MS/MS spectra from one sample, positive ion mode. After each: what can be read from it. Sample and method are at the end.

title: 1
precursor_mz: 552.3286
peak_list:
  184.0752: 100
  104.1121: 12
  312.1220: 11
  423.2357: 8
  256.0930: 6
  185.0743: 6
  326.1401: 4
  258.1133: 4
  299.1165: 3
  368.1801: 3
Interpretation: A weak lead: LPC 18:2;O2, C26H50NO9P, [M+H]+. (p = 0.89). RT = 298 s.
Assigned peaks: 326.1401 C12H25NO7P+; 312.1220 C11H23NO7P+; 258.1133 C15H16NO3+; 184.0752 C5H15NO4P+

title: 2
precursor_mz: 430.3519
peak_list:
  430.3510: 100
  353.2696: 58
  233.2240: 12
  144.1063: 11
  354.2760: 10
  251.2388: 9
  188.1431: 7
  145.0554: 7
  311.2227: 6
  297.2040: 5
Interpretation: Tentative formulas, best first: C24H48NO5+ (34% of fragment height). RT = 303 s

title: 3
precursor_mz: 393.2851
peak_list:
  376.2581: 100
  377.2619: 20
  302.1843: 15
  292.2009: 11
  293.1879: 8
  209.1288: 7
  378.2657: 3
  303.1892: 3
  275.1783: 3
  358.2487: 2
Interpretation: Composition C21H37N4O3+; not identified further. Another ion of the same compound would help confirm this. RT = 313 s

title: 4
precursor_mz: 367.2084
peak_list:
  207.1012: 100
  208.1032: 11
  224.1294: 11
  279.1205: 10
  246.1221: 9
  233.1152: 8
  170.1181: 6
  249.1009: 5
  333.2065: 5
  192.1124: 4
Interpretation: A weak lead: FA 18:2;O4, C18H32O6, [M+Na]+. This scan alone may not settle the call. (p = 0.50). RT = 318 s.
Assigned peaks: 279.1205 C13H20NaO5+; 233.1152 C12H18NaO3+; 207.1012 C10H16NaO3+

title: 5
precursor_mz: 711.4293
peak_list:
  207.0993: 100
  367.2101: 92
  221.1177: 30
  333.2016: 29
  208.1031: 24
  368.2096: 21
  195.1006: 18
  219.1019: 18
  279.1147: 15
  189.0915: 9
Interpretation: Best ion formula, uncertain: C36H64NaO12+. (p = 0.63). RT = 318 s.
Assigned peaks: 221.1177 C13H17O3+; 219.1019 C13H15O3+; 207.0993 C10H16NaO3+; 195.1006 C9H16NaO3+; 189.0915 C12H13O2+

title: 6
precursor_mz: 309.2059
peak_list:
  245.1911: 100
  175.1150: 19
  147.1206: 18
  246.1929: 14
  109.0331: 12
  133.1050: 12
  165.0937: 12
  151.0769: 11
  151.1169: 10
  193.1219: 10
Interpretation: Composition C18H29O4+; not identified further. This scan alone may not settle the call. (p = 0.95). RT = 326 s.
Assigned peaks: 245.1911 C17H25O+; 151.0769 C9H11O2+
Chance of each structure for C18H28O4 [M+H]+: CC(C)CC1C(=O)OC2OC3(C)CCC4C(C)CCC1C24O3 (0.17); CCCCC1C(=O)OC2OC3(C)CCC4C(C)CCC1C24O3 (0.14); 16-B1-PhytoP (LMFA02030004), CCC(O)C=CC1=C(CCCCCCCC(=O)O)C(=O)CC1 (0.04); none of these (0.65)

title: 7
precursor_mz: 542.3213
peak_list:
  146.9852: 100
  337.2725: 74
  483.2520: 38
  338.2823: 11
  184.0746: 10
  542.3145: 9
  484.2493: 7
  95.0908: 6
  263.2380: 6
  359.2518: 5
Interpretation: C26H50NNaO7P+; most likely C26H50NO7P as [M+Na]+. No structure assigned. Class: Glycerophospholipids. (p = 0.96). RT = 344 s.
Assigned peaks: 484.2493 C22H40NNaO7P+; 483.2520 C23H41NaO7P+; 337.2725 C19H38NaO3+; 263.2380 C18H31O+; 146.9852 C4H4O4P+

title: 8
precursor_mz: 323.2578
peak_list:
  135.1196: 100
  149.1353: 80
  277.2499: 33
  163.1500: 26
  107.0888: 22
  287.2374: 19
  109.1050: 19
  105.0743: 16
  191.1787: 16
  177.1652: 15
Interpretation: Composition C20H35O3+; not identified further. This scan alone may not settle the call. Some main peaks are unassigned, so the spectrum may be mixed. RT = 345 s

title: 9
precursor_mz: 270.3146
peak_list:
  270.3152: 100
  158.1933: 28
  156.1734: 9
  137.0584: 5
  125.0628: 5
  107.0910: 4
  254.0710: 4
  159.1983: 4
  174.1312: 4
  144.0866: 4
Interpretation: Best ion formula, uncertain: C18H40N+. RT = 347 s

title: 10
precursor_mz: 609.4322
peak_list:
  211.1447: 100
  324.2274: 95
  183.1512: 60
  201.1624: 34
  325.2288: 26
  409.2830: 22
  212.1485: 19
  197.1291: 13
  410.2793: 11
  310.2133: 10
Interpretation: C31H57N6O6+; most likely C31H56N6O6 as [M+H]+. No structure assigned. (p = 0.82). RT = 356 s.
Assigned peaks: 410.2793 C20H36N5O4+; 409.2830 C21H37N4O4+; 310.2133 C16H28N3O3+; 211.1447 C11H19N2O2+; 197.1291 C10H17N2O2+; 183.1512 C10H19N2O+
Chance of each structure for C31H56N6O6 [M+H]+: CCC(C)C(NC(=O)C1CCCN1)C(=O)NC(CC(C)C)C(=O)NC(C)(C)C(=O)N1CCCC1C(=O)NC(CO)C(C)C (0.13); none of these (0.87)

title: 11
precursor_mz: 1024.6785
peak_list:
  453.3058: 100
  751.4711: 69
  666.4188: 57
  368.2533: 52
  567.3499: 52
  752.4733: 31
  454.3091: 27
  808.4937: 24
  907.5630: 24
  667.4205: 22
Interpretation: [M+H]+ of C49H89N11O12; probably Hypocrin NPDG D, CCCCCCCC(=O)NC(C)(C)C(=O)NCC(=O)NC(C(=O)NC(C)(C)C(=O)NCC(=O)NCC(=O)NC(C(=O)NC(C)(C)C(=O)NCC(=O)NC(C(=O)NC(CO)CC(C)C)C(C)C)C(C)C)C(C)C or a near isomer. (p = 0.75). RT = 362 s.
Assigned peaks: 907.5630 C43H75N10O11+
Chance of each structure for C49H89N11O12 [M+H]+: Hypocrin NPDG D, CCCCCCCC(=O)NC(C)(C)C(=O)NCC(=O)NC(C(=O)NC(C)(C)C(=O)NCC(=O)NCC(=O)NC(C(=O)NC(C)(C)C(=O)NCC(=O)NC(C(=O)NC(CO)CC(C)C)C(C)C)C(C)C)C(C)C (0.75); none of these (0.25)

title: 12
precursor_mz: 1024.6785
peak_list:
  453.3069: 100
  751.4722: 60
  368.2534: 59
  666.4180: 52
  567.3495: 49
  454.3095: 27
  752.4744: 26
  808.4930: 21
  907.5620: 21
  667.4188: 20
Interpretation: [M+H]+ of C49H89N11O12; probably Hypocrin NPDG D, CCCCCCCC(=O)NC(C)(C)C(=O)NCC(=O)NC(C(=O)NC(C)(C)C(=O)NCC(=O)NCC(=O)NC(C(=O)NC(C)(C)C(=O)NCC(=O)NC(C(=O)NC(CO)CC(C)C)C(C)C)C(C)C)C(C)C or a near isomer. (p = 0.75). RT = 363 s.
Assigned peaks: 907.5620 C43H75N10O11+
Chance of each structure for C49H89N11O12 [M+H]+: Hypocrin NPDG D, CCCCCCCC(=O)NC(C)(C)C(=O)NCC(=O)NC(C(=O)NC(C)(C)C(=O)NCC(=O)NCC(=O)NC(C(=O)NC(C)(C)C(=O)NCC(=O)NC(C(=O)NC(CO)CC(C)C)C(C)C)C(C)C)C(C)C (0.75); none of these (0.25)

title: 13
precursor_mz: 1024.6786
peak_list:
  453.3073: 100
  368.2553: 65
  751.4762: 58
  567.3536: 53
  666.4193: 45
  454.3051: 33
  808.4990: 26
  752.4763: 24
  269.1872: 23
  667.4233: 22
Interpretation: [M+H]+ of C49H89N11O12; probably Hypocrin NPDG D, CCCCCCCC(=O)NC(C)(C)C(=O)NCC(=O)NC(C(=O)NC(C)(C)C(=O)NCC(=O)NCC(=O)NC(C(=O)NC(C)(C)C(=O)NCC(=O)NC(C(=O)NC(CO)CC(C)C)C(C)C)C(C)C)C(C)C or a near isomer. (p = 0.74). RT = 365 s.
Assigned peaks: 269.1872 C14H25N2O3+
Chance of each structure for C49H89N11O12 [M+H]+: Hypocrin NPDG D, CCCCCCCC(=O)NC(C)(C)C(=O)NCC(=O)NC(C(=O)NC(C)(C)C(=O)NCC(=O)NCC(=O)NC(C(=O)NC(C)(C)C(=O)NCC(=O)NC(C(=O)NC(CO)CC(C)C)C(C)C)C(C)C)C(C)C (0.74); none of these (0.26)

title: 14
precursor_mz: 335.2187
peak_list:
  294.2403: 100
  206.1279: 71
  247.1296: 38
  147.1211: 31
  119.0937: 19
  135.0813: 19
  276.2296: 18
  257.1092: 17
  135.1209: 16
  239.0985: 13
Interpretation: Best ion formula, uncertain: C18H32NaO4+. This scan alone may not settle the call. Some main peaks are unassigned, so the spectrum may be mixed. RT = 367 s

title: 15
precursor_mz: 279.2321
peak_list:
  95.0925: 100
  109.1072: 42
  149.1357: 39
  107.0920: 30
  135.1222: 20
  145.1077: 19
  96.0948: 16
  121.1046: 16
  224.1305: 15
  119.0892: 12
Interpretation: Best ion formula, uncertain: C18H31O2+. Some main peaks are unassigned, so the spectrum may be mixed. RT = 368 s

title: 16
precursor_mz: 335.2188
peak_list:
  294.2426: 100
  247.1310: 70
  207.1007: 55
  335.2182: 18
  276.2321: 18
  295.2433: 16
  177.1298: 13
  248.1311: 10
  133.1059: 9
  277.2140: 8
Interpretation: Composition C18H32NaO4+; not identified further. RT = 370 s

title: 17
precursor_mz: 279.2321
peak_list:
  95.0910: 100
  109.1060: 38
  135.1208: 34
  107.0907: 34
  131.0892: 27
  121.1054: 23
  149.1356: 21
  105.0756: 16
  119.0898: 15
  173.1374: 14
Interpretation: Composition C18H31O2+; not identified further. This scan alone may not settle the call. Some main peaks are unassigned, so the spectrum may be mixed. RT = 370 s

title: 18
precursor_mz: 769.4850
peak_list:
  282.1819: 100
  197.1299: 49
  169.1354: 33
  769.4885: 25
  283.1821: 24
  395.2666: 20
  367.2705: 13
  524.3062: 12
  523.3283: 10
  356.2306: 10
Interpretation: Best ion formula, uncertain: C36H65N8O10+. (p = 0.60). RT = 396 s.
Assigned peaks: 769.4885 C36H65N8O10+ (precursor); 524.3062 C20H42N7O9+; 283.1821 C18H23N2O+; 282.1819 C14H24N3O3+; 197.1299 C10H17N2O2+; 169.1354 C9H17N2O+

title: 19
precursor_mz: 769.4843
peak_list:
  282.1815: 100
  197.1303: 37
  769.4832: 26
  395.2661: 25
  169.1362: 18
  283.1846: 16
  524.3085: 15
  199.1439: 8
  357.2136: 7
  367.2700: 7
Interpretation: Best ion formula, uncertain: C36H65N8O10+. (p = 0.60). RT = 398 s.
Assigned peaks: 769.4832 C36H65N8O10+ (precursor); 197.1303 C10H17N2O2+

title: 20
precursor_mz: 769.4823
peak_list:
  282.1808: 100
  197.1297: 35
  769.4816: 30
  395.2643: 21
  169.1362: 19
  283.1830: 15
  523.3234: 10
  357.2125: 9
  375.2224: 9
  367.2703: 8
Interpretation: Best ion formula, uncertain: C36H65N8O10+. (p = 0.60). RT = 402 s.
Assigned peaks: 769.4816 C36H65N8O10+ (precursor); 197.1297 C10H17N2O2+

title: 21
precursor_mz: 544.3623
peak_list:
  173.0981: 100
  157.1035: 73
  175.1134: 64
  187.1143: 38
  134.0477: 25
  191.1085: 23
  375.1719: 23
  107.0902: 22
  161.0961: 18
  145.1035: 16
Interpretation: Best ion formula, uncertain: C32H50NO6+. This scan alone may not settle the call. RT = 404 s

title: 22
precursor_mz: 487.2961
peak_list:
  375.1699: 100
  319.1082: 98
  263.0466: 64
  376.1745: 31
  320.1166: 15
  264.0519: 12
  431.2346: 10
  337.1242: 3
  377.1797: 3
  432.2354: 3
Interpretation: Best ion formula, uncertain: C29H44O4P+. This scan alone may not settle the call. RT = 404 s

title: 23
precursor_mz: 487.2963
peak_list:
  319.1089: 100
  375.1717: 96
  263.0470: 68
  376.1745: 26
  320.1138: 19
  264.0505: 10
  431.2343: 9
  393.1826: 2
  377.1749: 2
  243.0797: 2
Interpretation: [M+H]+ of C29H43O4P; best candidate, uncertain: CC(C)(C)c1cc2c(c(C(C)(C)C)c1)OP(=O)(O)Oc1c(cc(C(C)(C)C)cc1C(C)(C)C)C2. Class: Organic phosphoric acids and derivatives. (p = 0.52). RT = 405 s.
Assigned peaks: 431.2343 C25H36O4P+; 375.1717 C21H28O4P+; 319.1089 C17H20O4P+; 263.0470 C13H12O4P+
Chance of each structure for C29H43O4P [M+H]+: CC(C)(C)c1cc2c(c(C(C)(C)C)c1)OP(=O)(O)Oc1c(cc(C(C)(C)C)cc1C(C)(C)C)C2 (0.52); CC(C)(C)c1ccc2c(C(C)(C)C)c1Cc1c(C(C)(C)C)ccc(c1C(C)(C)C)OP(=O)(O)O2 (0.04); COP1(=O)Oc2c(cc(C(C)(C)C)cc2C(C)(C)C)-c2cc(C(C)(C)C)cc(C(C)(C)C)c2O1 (0.04); CC(C)(C)c1cc2c(c(C(C)(C)C)c1)Cc1c(cc(C(C)(C)C)cc1C(C)(C)C)OP(=O)(O)O2 (0.04); none of these (0.36)

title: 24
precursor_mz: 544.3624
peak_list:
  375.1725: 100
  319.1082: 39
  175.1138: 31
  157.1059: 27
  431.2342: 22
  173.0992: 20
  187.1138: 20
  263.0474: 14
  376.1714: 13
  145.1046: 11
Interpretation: Best ion formula, uncertain: C32H50NO6+. This scan alone may not settle the call. Some main peaks are unassigned, so the spectrum may be mixed. RT = 405 s

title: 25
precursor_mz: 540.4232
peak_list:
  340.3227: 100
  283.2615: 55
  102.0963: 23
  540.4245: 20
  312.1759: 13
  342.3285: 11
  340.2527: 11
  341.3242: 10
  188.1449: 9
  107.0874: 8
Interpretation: Best ion formula, uncertain: C31H58NO6+. RT = 414 s

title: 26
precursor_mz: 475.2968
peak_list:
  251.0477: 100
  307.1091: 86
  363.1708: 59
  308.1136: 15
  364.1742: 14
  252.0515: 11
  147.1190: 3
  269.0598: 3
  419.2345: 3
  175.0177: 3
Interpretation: C28H44O4P+; most likely C28H43O4P as [M+H]+. No structure assigned. Class: Organic phosphoric acids and derivatives. (p = 0.90). RT = 422 s.
Assigned peaks: 307.1091 C16H20O4P+; 251.0477 C12H12O4P+
Chance of each structure for C28H43O4P [M+H]+: bis(2,4-ditert-butylphenyl) hydrogen phosphate, CC(C)(C)c1ccc(OP(=O)(O)Oc2ccc(C(C)(C)C)cc2C(C)(C)C)c(C(C)(C)C)c1 (0.30); bis(2,6-ditert-butylphenyl) hydrogen phosphate, CC(C)(C)c1cccc(C(C)(C)C)c1OP(=O)(O)Oc1c(C(C)(C)C)cccc1C(C)(C)C (0.07); CC(C)(C)CC(C)(C)c1ccc(OP(=O)(O)Oc2ccc(C(C)(C)CC(C)(C)C)cc2)cc1 (0.04); bis(3,5-ditert-butylphenyl) hydrogen phosphate, CC(C)(C)c1cc(OP(=O)(O)Oc2cc(C(C)(C)C)cc(C(C)(C)C)c2)cc(C(C)(C)C)c1 (0.03); none of these (0.56)

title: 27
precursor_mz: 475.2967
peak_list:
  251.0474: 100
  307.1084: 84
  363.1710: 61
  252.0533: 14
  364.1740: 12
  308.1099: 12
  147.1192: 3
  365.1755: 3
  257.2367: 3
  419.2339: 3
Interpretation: Composition C28H44O4P+; not identified further. This scan alone may not settle the call. RT = 424 s

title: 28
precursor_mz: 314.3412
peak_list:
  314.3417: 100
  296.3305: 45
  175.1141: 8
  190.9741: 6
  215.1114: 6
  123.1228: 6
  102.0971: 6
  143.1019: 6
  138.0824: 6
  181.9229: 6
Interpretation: Best ion formula, uncertain: C20H44NO+. RT = 427 s

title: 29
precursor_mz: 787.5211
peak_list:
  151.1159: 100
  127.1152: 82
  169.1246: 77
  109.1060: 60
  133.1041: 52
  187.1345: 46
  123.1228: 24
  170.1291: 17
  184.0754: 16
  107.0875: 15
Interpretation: Best ion formula, uncertain: C39H77N2NaO10P+. Another ion of the same compound would help confirm this. Some main peaks are unassigned, so the spectrum may be mixed. RT = 432 s

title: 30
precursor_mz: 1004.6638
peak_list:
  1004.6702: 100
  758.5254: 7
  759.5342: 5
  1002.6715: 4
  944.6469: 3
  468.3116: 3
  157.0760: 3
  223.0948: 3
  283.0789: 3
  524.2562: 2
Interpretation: Best ion formula, uncertain: C52H90N7O12+. (p = 0.58). RT = 434 s.
Assigned peaks: 1004.6702 C52H90N7O12+ (precursor); 944.6469 C50H86N7O10+; 157.0760 C10H9N2+

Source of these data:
The study covers: Trachymyrmex septentrionalis, Trichoderma sp. JKS1884
MS platform: maXis
Sample metadata: treatment: PBS control; material: ants; time: day 4; extract: dichloromethane:methanol 2:1
Data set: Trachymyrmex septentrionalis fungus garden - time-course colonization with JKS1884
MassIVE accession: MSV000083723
